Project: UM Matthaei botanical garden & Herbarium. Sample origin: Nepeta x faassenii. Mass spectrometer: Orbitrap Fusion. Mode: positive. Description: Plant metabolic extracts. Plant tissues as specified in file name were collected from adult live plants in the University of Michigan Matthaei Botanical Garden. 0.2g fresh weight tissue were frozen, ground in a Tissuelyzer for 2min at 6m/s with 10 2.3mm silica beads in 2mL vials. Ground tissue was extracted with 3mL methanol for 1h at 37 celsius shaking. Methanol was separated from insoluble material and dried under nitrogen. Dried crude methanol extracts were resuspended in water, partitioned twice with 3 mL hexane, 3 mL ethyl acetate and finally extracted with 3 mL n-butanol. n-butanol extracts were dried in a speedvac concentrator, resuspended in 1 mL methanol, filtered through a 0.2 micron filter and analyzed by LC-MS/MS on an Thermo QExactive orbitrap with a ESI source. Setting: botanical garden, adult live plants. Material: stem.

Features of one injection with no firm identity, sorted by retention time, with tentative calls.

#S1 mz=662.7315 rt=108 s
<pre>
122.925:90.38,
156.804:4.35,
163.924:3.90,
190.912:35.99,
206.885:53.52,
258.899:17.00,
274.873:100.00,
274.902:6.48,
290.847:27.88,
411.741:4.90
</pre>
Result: Likely inorganic or metal-containing ion.

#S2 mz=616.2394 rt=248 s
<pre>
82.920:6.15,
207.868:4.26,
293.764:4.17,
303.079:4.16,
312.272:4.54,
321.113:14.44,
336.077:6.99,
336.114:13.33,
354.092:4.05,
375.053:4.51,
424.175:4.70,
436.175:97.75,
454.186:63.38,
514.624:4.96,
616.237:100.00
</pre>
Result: Ion formula probably C31H38NO12+.
Peaks: 321.113 C20H17O4+; 336.114 C9H22NO12+; 424.175 C24H26NO6+ loss of C7H12O6; 436.175 C25H26NO6+ loss of C6H12O6; 454.186 C25H28NO7+ loss of C6H10O5; 616.237 C31H38NO12+ precursor

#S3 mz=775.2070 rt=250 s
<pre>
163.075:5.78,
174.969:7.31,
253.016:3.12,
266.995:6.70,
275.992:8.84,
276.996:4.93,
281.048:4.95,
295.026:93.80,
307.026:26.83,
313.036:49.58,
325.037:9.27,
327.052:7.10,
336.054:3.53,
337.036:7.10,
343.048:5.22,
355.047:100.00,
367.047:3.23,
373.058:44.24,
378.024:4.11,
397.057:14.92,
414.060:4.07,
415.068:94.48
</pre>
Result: The ion is C36H39O19+. This scan alone may not settle the call.

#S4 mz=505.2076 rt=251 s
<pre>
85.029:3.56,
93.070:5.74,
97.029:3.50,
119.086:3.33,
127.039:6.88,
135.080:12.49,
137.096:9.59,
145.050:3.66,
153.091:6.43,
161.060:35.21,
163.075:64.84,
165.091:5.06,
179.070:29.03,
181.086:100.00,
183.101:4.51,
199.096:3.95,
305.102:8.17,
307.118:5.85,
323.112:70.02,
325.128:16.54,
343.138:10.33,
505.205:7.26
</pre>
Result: Ion formula probably C26H33O10+.
Peaks: 93.070 C7H9+; 127.039 C6H7O3+; 135.080 C9H11O+; 137.096 C9H13O+; 153.091 C9H13O2+; 161.060 C10H9O2+; 163.075 C10H11O2+; 165.091 C10H13O2+; 179.070 C10H11O3+; 181.086 C10H13O3+; 183.101 C10H15O3+; 305.102 C16H17O6+; 307.118 C16H19O6+ loss of C10H14O4; 323.112 C16H19O7+ loss of C10H14O3; 325.128 C16H21O7+ loss of C10H12O3; 343.138 C16H23O8+ loss of C10H10O2; 505.205 C26H33O10+ precursor

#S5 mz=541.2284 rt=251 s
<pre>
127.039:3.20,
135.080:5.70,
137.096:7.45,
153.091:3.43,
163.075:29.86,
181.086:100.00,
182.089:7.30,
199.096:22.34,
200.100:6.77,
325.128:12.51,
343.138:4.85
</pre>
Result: Ion formula probably C26H37O12+.
Peaks: 135.080 C9H11O+; 137.096 C9H13O+; 163.075 C10H11O2+; 181.086 C10H13O3+; 199.096 C10H15O4+; 325.128 C16H21O7+; 343.138 C16H23O8+ loss of C10H14O4

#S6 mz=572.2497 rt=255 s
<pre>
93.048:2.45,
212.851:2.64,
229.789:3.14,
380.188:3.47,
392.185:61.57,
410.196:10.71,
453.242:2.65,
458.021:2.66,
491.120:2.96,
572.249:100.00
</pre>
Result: Ion formula probably C30H38NO10+.
Peaks: 380.188 C23H26NO4+ loss of C7H12O6; 392.185 C24H26NO4+ loss of C6H12O6; 410.196 C24H28NO5+ loss of C6H10O5; 572.249 C30H38NO10+ precursor

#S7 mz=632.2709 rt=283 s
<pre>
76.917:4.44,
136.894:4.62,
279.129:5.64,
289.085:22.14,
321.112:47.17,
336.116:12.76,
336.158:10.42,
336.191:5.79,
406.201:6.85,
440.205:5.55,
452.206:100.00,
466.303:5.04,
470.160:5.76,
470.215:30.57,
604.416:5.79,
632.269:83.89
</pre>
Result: C32H42NO12+; most likely C32H41NO12 as [M+H]+. No structure assigned.
Peaks: 289.085 C19H13O3+; 321.112 C20H17O4+; 336.116 C24H16O2+•; 336.158 C18H24O6+•; 406.201 C25H28NO4+; 452.206 C26H30NO6+ loss of C6H12O6; 470.215 C23H34O10+•; 632.269 C32H42NO12+ precursor

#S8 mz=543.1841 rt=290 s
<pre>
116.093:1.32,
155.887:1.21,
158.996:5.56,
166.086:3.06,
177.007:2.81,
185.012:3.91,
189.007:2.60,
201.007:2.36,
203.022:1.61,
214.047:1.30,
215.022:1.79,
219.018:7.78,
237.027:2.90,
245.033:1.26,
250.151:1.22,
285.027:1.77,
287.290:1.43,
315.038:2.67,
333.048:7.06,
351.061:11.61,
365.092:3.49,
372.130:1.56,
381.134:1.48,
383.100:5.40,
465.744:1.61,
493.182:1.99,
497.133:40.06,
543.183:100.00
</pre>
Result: The ion is C26H32NaO11+. This scan alone may not settle the call.

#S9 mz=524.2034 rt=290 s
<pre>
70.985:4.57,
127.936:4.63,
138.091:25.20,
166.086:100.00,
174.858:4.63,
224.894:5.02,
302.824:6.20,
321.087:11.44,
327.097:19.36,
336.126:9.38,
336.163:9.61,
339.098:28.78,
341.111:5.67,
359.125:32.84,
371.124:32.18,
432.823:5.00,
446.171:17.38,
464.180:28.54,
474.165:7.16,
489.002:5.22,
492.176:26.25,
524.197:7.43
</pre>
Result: C27H30N3O8+; most likely C27H29N3O8 as [M+H]+. No structure assigned.
Peaks: 138.091 C8H12NO+; 166.086 C9H12NO2+; 321.087 C18H13N2O4+; 327.097 C17H15N2O5+ loss of C10H15NO3; 339.098 C18H15N2O5+ loss of C9H15NO3; 359.125 C18H19N2O6+ loss of C9H11NO2; 371.124 C19H19N2O6+ loss of C8H11NO2; 446.171 C25H24N3O5+ loss of C2H6O3; 474.165 C26H24N3O6+ loss of CH6O2; 492.176 C26H26N3O7+ loss of CH4O; 524.197 C27H30N3O8+ precursor

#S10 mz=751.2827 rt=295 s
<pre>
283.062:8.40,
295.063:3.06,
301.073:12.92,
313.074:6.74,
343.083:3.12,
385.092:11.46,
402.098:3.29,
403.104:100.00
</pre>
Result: Ion formula probably C37H43N4O13+.
Candidates for C37H42N4O13 [M+H]+, with the chance of each: Aldoxorubicin, COc1cccc2c1C(=O)c1c(O)c3c(c(O)c1C2=O)CC(O)(C(CO)=NNC(=O)CCCCCN1C(=O)C=CC1=O)CC3OC1CC(N)C(O)C(C)O1 (0.30); something else (0.70)
Peaks: 301.073 C17H9N4O2+

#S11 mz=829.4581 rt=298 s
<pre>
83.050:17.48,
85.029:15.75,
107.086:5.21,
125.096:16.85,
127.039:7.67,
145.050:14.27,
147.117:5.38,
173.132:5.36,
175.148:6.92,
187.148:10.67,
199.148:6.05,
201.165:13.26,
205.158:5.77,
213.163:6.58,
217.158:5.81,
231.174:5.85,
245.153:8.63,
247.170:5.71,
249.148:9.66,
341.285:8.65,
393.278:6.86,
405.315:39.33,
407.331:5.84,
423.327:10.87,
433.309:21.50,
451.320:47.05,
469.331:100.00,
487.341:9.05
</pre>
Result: [M+H]+ of C42H68O16; a weak lead is CC1(C)CCC2(C(=O)OC3OC(CO)C(O)C(O)C3O)CCC3(C)C(=CCC4C5(C)CC(O)C(OC6OC(CO)C(O)C(O)C6O)C(C)(CO)C5CCC43C)C2C1O or something close to it.
Peaks: 83.050 C5H7O+; 85.029 C4H5O2+; 107.086 C8H11+; 125.096 C8H13O+; 127.039 C6H7O3+; 145.050 C6H9O4+; 147.117 C11H15+; 173.132 C13H17+; 175.148 C13H19+; 187.148 C14H19+; 199.148 C15H19+; 201.165 C15H21+; 205.158 C14H21O+; 213.163 C16H21+; 217.158 C15H21O+; 231.174 C16H23O+; 245.153 C16H21O2+; 247.170 C16H23O2+; 249.148 C15H21O3+; 341.285 C24H37O+; 393.278 C27H37O2+; 405.315 C29H41O+; 407.331 C29H43O+; 423.327 C29H43O2+; 433.309 C30H41O2+; 451.320 C30H43O3+; 469.331 C30H45O4+; 487.341 C30H47O5+

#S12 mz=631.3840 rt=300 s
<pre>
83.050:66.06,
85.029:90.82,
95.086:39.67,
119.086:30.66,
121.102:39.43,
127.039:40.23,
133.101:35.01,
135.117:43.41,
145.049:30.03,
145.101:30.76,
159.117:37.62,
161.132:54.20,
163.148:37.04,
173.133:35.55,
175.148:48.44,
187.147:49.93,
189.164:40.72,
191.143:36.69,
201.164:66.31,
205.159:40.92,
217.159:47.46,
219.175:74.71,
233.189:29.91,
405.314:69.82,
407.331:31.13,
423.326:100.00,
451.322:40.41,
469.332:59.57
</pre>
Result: C36H55O9+; most likely C36H54O9 as [M+H]+. No structure assigned. Likely class: Prenol lipids.
Peaks: 83.050 C5H7O+; 85.029 C4H5O2+; 95.086 C7H11+; 119.086 C9H11+; 121.102 C9H13+; 127.039 C6H7O3+; 133.101 C10H13+; 135.117 C10H15+; 145.049 C6H9O4+; 145.101 C11H13+; 159.117 C12H15+; 161.132 C12H17+; 163.148 C12H19+; 173.133 C13H17+; 175.148 C13H19+; 187.147 C14H19+; 189.164 C14H21+; 191.143 C13H19O+; 201.164 C15H21+; 205.159 C14H21O+; 217.159 C15H21O+; 219.175 C15H23O+; 405.314 C29H41O+; 407.331 C29H43O+; 423.326 C29H43O2+; 451.322 C30H43O3+ loss of C6H12O6; 469.332 C30H45O4+ loss of C6H10O5

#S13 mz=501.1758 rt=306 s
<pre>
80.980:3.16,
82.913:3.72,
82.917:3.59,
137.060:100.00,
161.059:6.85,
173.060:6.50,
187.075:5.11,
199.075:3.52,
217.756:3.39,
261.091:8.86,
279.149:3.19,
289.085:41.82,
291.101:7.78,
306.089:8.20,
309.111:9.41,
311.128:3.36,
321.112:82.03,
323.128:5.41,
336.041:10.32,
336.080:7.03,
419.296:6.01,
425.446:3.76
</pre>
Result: The ion is C26H29O10+. This scan alone may not settle the call.
Peaks: 137.060 C8H9O2+; 161.059 C10H9O2+; 173.060 C11H9O2+; 187.075 C12H11O2+; 261.091 C18H13O2+; 289.085 C19H13O3+; 291.101 C19H15O3+; 309.111 C19H17O4+ loss of C7H12O6; 321.112 C20H17O4+ loss of C6H12O6; 323.128 C20H19O4+ loss of C6H10O6

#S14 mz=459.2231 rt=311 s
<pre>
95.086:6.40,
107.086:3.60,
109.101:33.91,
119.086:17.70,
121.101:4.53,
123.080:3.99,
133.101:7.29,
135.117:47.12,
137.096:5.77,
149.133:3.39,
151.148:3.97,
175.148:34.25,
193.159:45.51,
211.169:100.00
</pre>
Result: [M+H]+ of C22H34O10; a weak lead is CC1=CC(=O)CC(C)(C)C1CCC(C)OC1OC(COC(=O)CC(=O)O)C(O)C(O)C1O or something close to it. Likely class: Fatty Acyls.
Candidates for C22H34O10 [M+H]+, with the chance of each: CC1=CC(=O)CC(C)(C)C1CCC(C)OC1OC(COC(=O)CC(=O)O)C(O)C(O)C1O (0.70); something else (0.30)
Peaks: 95.086 C7H11+; 109.101 C8H13+; 119.086 C9H11+; 121.101 C9H13+; 133.101 C10H13+; 135.117 C10H15+; 137.096 C9H13O+; 175.148 C13H19+; 193.159 C13H21O+; 211.169 C13H23O2+

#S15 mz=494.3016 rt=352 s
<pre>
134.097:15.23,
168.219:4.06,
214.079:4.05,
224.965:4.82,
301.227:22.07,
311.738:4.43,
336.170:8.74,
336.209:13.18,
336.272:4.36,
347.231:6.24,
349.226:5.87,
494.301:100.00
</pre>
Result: Ion formula probably C29H40N3O4+.
Peaks: 134.097 C9H12N+; 301.227 C19H29N2O+ loss of C10H11NO3; 336.170 C20H22N3O2+ loss of C9H18O2; 336.209 C23H28O2+•; 349.226 C23H29N2O+ loss of C6H11NO3; 494.301 C29H40N3O4+ precursor

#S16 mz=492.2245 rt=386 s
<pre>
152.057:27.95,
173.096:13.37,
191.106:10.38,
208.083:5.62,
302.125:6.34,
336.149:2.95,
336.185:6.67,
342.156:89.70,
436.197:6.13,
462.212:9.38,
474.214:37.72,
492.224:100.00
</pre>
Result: Ion formula probably C26H30N5O5+. This scan alone may not settle the call.
Peaks: 152.057 C5H6N5O+; 173.096 C12H13O+; 191.106 C12H15O2+; 208.083 C8H10N5O2+; 302.125 C14H16N5O3+ loss of C12H14O2; 342.156 C17H20N5O3+ loss of C9H10O2; 436.197 C23H26N5O4+ loss of C3H4O; 462.212 C25H28N5O4+ loss of CH2O; 474.214 C26H28N5O4+ loss of H2O; 492.224 C26H30N5O5+ precursor

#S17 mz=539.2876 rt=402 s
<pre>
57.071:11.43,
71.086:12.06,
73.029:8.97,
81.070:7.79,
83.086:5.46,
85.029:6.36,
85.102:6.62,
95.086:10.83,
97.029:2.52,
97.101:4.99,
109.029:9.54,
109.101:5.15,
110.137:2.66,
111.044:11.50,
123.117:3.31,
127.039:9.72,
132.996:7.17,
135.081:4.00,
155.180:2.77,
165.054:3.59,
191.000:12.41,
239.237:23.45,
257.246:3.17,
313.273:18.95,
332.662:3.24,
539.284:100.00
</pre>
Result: Small ions: 155.180 C11H23+, 135.081 C9H11O+, 123.117 C9H15+, 111.044 C6H7O2+, 109.101 C8H13+, 109.029 C6H5O2+, 97.101 C7H13+, 97.029 C5H5O2+, 95.086 C7H11+, 85.102 C6H13+, 85.029 C4H5O2+, 83.086 C6H11+, 81.070 C6H9+, 73.029 C3H5O2+, 71.086 C5H11+, 57.071 C4H9+. Formula: undetermined. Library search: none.

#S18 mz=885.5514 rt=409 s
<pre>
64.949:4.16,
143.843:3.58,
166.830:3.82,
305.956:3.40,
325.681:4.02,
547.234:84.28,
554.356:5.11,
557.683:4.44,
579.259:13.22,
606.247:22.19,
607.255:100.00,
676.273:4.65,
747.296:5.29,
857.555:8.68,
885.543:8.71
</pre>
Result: [M+H]+ of C55H72N4O6; a weak lead is Pheophytin-b, C=Cc1c(C)c2cc3nc(c4c5[nH]c(cc6nc(cc1[nH]2)C(C=O)=C6CC)c(C)c5C(=O)C4C(=O)OC)C(CCC(=O)OCC=C(C)CCCC(C)CCCC(C)CCCC(C)C)C3C or something close to it. Likely class: Tetrapyrroles and derivatives.
Candidates for C55H72N4O6 [M+H]+, with the chance of each: Pheophytin-b, C=Cc1c(C)c2cc3nc(c4c5[nH]c(cc6nc(cc1[nH]2)C(C=O)=C6CC)c(C)c5C(=O)C4C(=O)OC)C(CCC(=O)OCC=C(C)CCCC(C)CCCC(C)CCCC(C)C)C3C (0.65); something else (0.35)
Peaks: 547.234 C33H31N4O4+; 554.356 C39H44N3+; 579.259 C34H35N4O5+; 606.247 C35H34N4O6+•; 607.255 C35H35N4O6+; 857.555 C54H73N4O5+ loss of CO; 885.543 C55H73N4O6+ precursor

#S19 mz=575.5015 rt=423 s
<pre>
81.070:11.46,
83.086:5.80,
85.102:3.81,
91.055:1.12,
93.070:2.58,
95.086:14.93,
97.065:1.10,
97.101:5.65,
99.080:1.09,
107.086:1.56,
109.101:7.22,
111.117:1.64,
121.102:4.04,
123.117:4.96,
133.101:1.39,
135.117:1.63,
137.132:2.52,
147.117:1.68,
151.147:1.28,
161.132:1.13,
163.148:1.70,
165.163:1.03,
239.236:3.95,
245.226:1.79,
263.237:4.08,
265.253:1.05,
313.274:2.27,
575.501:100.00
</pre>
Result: Formula candidates: C37H67O4+, score 0.65. Under C37H67O4+: peaks explained: 313.274 C19H37O3+, 265.253 C18H33O+, 263.237 C18H31O+, 245.226 C18H29+, 239.236 C16H31O+, 165.163 C12H21+, 163.148 C12H19+, 161.132 C12H17+, 151.147 C11H19+, 147.117 C11H15+, 137.132 C10H17+, 135.117 C10H15+, 133.101 C10H13+, 123.117 C9H15+, 121.102 C9H13+, 111.117 C8H15+, 109.101 C8H13+, 107.086 C8H11+, 99.080 C6H11O+, 97.101 C7H13+, 97.065 C6H9O+, 95.086 C7H11+, 93.070 C7H9+, 91.055 C7H7+, 85.102 C6H13+, 83.086 C6H11+, 81.070 C6H9+. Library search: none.
